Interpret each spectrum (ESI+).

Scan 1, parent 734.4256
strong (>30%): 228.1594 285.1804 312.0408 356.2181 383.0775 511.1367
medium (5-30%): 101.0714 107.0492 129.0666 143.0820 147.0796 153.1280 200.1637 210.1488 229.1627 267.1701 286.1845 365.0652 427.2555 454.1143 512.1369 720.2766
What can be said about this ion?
By mass alone: 101.0714 C4H9N2O+. Formula: undetermined. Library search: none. It comes off at 513 s.

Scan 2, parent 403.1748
strong (>30%): 119.0495 [C8H7O+]
medium (5-30%): 107.0496 [C7H7O+] 120.0541 133.0646 [C9H9O+] 136.0630 137.0595 [C8H9O2+] 283.1191 [C14H19O6+ loss of C8H8O] 284.1215
weak (<5%): 91.0542 [C7H7+]
Which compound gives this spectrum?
Likely formula C22H26O7 ([M+H]+, ion C22H27O7+). Likely class: Benzene and substituted derivatives. Confidence 0.87. It comes off at 519 s.

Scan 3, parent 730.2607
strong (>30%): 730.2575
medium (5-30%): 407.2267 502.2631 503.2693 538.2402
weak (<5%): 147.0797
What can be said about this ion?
Tentative formulas, best first: C32H44NO18+ (100% of fragment height). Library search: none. It comes off at 530 s.

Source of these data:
Sample origin: Burkholderia
MS platform: impact
This injection: medium: LB; time: 24 h; extract: ethyl acetate; strain: Burkholderia multivorans CF-1
Data set: Burkholderia trimethoprim LB
